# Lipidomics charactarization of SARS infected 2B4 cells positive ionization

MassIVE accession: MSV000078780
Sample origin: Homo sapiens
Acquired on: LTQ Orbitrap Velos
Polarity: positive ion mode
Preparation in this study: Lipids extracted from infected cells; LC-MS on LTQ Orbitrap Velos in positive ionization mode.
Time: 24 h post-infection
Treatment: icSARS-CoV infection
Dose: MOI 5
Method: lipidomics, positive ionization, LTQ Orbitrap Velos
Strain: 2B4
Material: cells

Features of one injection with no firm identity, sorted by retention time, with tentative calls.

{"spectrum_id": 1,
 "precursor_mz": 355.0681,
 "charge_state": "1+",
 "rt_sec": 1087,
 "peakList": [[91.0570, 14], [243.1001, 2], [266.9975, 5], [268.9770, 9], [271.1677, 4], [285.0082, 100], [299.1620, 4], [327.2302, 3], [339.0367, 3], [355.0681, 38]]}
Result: Reads as siloxane background ion.

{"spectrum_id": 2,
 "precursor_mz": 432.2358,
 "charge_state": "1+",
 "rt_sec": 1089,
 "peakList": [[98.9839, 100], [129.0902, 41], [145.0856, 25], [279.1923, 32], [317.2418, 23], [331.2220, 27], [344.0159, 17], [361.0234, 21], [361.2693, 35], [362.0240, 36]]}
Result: Ion formula probably C24H34NO6+. This scan alone may not settle the call.

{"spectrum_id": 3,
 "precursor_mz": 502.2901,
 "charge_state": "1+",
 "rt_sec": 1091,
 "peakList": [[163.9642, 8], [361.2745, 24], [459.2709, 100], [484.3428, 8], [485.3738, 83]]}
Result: Ion formula probably C23H46NNaO7P+. This scan alone may not settle the call.
